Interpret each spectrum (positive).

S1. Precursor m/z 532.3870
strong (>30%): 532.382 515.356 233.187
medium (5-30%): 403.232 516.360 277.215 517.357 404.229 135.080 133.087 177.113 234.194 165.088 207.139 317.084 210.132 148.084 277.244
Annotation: Tentatively CC(C)(C)CC(C)(C)c1ccc(OCCOCCOCCOCCOCCOCCOCCO)cc1 (C28H50O8, [M+NH4]+). Class: Benzene and substituted derivatives. This scan alone may not settle the call. RT = 5.5 min.
Structure candidates for C28H50O8 [M+NH4]+, most likely first: CC(C)(C)CC(C)(C)c1ccc(OCCOCCOCCOCCOCCOCCOCCO)cc1: 0.63 | CCCCCC(C)(C)c1ccc(OCCOCCOCCOCCOCCOCCOCCO)cc1: 0.03 | not listed: 0.34
Peaks: 532.382 precursor | 515.356 C28H51O8+ loss of NH3 | 404.229 C19H34NO8+ | 403.232 C20H35O8+ | 277.215 C18H29O2+ | 210.132 C8H20NO5+ | 207.139 C13H19O2+ | 135.080 C9H11O+

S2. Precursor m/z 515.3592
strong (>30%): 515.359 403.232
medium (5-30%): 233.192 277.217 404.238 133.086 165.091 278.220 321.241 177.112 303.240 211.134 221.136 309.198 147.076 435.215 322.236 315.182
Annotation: Tentatively CC(C)(C)CC(C)(C)c1ccc(OCCOCCOCCOCCOCCOCCOCCO)cc1 (C28H50O8, [M+H]+). Class: Benzene and substituted derivatives. RT = 5.5 min.
Structure candidates for C28H50O8 [M+H]+, most likely first: CC(C)(C)CC(C)(C)c1ccc(OCCOCCOCCOCCOCCOCCOCCO)cc1: 0.57 | not listed: 0.43
Peaks: 515.359 precursor | 403.232 C20H35O8+ | 321.241 C20H33O3+ | 315.182 C16H27O6+ | 277.217 C18H29O2+ | 233.192 C16H25O+ | 211.134 C12H19O3+ | 165.091 C10H13O2+

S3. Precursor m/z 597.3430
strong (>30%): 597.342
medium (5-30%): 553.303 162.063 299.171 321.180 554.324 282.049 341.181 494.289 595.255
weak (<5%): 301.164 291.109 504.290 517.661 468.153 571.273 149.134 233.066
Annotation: Tentative composition C30H54KO9+. Another ion of the same compound would help confirm this. RT = 5.5 min

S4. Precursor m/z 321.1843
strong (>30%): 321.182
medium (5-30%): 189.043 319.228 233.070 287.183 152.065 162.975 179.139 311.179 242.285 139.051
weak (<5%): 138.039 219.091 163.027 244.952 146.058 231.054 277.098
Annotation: Tentative composition C20H26NaO2+. Another ion of the same compound would help confirm this. RT = 5.5 min

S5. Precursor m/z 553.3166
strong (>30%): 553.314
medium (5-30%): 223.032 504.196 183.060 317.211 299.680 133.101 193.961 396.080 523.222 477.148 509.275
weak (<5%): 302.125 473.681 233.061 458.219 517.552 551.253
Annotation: Tentative composition C28H50KO8+. Another ion of the same compound would help confirm this. RT = 5.5 min

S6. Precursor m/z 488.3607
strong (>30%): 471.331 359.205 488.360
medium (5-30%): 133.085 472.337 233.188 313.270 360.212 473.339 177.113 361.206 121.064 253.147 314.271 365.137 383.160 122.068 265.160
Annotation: Tentatively CC(C)(C)CC(C)(C)c1ccc(OCCOCCOCCOCCOCCOCCO)cc1 (C26H46O7, [M+NH4]+). Class: Benzene and substituted derivatives. This scan alone may not settle the call. RT = 5.6 min.
Structure candidates for C26H46O7 [M+NH4]+, most likely first: CC(C)(C)CC(C)(C)c1ccc(OCCOCCOCCOCCOCCOCCO)cc1: 0.68 | not listed: 0.32
Peaks: 488.360 precursor | 471.331 C26H47O7+ loss of NH3 | 359.205 C18H31O7+ | 314.271 C18H36NO3+ | 313.270 C19H37O3+ | 265.160 C19H21O+ | 233.188 C16H25O+ | 121.064 C8H9O+

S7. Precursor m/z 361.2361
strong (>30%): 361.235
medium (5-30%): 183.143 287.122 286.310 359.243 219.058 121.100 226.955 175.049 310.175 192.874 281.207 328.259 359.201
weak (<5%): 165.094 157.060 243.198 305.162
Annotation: Tentative composition C22H33O4+. This scan alone may not settle the call. RT = 5.6 min

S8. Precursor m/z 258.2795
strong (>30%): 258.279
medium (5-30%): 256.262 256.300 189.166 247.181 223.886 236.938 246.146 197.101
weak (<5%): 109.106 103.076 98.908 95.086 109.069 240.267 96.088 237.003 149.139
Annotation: Tentative composition C16H36NO+. RT = 5.7 min

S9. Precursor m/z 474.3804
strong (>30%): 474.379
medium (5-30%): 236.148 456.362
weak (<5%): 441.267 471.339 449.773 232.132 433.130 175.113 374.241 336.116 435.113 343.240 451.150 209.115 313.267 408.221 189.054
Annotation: Tentative composition C26H52NO6+. This scan alone may not settle the call. RT = 6.0 min

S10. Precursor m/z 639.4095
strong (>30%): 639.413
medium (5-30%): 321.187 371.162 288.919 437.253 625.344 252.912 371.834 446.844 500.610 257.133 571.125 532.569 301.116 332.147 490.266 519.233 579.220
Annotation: Tentative composition C33H60NaO10+. Another ion of the same compound would help confirm this. RT = 6.1 min

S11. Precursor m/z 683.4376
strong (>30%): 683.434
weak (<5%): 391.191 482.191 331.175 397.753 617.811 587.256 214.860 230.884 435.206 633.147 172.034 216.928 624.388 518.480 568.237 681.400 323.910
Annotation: Tentative composition C35H64NaO11+. Another ion of the same compound would help confirm this. RT = 6.2 min

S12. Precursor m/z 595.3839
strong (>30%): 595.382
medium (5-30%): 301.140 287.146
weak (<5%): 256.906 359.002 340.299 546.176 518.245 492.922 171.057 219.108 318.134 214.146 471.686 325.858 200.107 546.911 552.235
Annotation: Tentative composition C31H56NaO9+. Another ion of the same compound would help confirm this. RT = 6.2 min

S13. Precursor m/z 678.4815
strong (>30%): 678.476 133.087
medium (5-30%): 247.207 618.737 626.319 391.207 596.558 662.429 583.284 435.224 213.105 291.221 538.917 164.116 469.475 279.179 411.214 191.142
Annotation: Tentative composition C35H68NO11+. This scan alone may not settle the call. RT = 6.2 min

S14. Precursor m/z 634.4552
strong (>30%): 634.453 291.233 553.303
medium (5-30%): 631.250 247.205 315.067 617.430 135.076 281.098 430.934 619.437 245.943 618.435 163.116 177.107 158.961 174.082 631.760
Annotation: Tentative composition C33H64NO10+. RT = 6.2 min

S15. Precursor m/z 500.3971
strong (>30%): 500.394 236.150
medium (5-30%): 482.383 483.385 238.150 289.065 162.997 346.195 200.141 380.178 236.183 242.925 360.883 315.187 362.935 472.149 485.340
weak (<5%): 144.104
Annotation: Tentative composition C28H54NO6+. RT = 6.3 min.
Peaks: 500.394 precursor | 482.383 C28H52NO5+ loss of H2O | 236.150 C10H22NO5+ | 200.141 C14H18N+ | 144.104 C7H14NO2+

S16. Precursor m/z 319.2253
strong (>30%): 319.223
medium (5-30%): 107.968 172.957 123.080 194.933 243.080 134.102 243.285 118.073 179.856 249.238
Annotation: Tentative composition C20H31O3+. This scan alone may not settle the call. RT = 6.3 min

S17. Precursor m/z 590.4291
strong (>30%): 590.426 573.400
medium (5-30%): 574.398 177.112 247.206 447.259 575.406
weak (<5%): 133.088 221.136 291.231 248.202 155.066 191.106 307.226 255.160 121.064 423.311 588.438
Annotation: Tentative composition C31H60NO9+. This scan alone may not settle the call. RT = 6.4 min.
Peaks: 590.426 precursor | 574.398 C30H56NO9+ loss of CH4 | 573.400 C31H57O9+ loss of NH3 | 447.259 C22H39O9+ | 307.226 C19H31O3+ | 291.231 C19H31O2+ | 255.160 C14H23O4+ | 248.202 C16H26NO+ | 247.206 C17H27O+ | 191.106 C12H15O2+ | 121.064 C8H9O+

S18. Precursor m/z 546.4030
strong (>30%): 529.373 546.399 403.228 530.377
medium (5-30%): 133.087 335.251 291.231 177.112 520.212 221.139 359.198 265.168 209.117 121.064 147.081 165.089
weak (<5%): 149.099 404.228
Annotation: Ion C29H56NO8+, likely [M+NH4]+ of C29H52O8; structure open. This scan alone may not settle the call. RT = 6.4 min.
Structure candidates for C29H52O8 [M+NH4]+, most likely first: CCCCCCC(C)(C)c1ccc(OCCOCCOCCOCCOCCOCCOCCO)cc1: 0.13 | CCCCCCCCCc1ccc(OCCOCCOCCOCCOCCOCCOCCO)cc1: 0.08 | not listed: 0.79
Peaks: 546.399 precursor | 529.373 C29H53O8+ loss of NH3 | 404.228 C19H34NO8+ | 403.228 C20H35O8+ | 291.231 C19H31O2+ | 209.117 C12H17O3+ | 147.081 C10H11O+ | 121.064 C8H9O+

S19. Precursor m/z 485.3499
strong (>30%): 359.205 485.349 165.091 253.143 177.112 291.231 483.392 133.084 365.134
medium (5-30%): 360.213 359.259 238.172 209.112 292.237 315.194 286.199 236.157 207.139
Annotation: Tentative composition C27H49O7+. RT = 6.4 min

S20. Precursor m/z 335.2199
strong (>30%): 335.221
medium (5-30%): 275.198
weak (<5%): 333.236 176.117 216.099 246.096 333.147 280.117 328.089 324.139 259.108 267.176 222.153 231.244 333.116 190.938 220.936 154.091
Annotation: Tentative composition C18H32NaO4+. Another ion of the same compound would help confirm this. RT = 7.0 min

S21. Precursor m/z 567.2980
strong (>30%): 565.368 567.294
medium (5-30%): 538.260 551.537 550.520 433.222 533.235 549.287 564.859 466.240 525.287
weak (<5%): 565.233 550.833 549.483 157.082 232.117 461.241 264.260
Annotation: Tentative composition C34H39N4O4+. This scan alone may not settle the call. RT = 7.0 min

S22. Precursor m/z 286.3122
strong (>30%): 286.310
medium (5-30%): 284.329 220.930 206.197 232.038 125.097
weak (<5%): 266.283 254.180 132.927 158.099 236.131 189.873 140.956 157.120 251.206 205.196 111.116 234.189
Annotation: Composition C18H40NO+; not identified further. This scan alone may not settle the call. RT = 7.1 min

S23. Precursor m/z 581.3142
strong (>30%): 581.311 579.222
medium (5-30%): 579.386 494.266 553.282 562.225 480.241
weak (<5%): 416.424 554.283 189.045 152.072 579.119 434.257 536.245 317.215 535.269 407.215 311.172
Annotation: Tentative composition C35H41N4O4+. This scan alone may not settle the call. RT = 7.2 min

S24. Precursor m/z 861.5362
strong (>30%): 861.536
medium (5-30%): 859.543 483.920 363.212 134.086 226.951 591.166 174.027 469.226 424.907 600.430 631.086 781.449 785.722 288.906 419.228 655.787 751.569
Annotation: Tentative composition C50H79NaO8P+. Another ion of the same compound would help confirm this. RT = 7.8 min

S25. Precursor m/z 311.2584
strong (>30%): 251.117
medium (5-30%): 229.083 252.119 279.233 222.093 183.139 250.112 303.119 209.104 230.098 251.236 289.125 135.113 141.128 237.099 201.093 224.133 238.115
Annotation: Tentative composition C19H35O3+. Much of the strong signal is not assigned to this ion. RT = 8.1 min

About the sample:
Species: Cyanobacteria
Mass spectrometer: maXis
Preparation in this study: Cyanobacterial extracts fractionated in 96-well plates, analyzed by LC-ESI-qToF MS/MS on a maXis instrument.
Method: LC-ESI-qToF MS/MS, maXis
Data set: Cyanobacteria
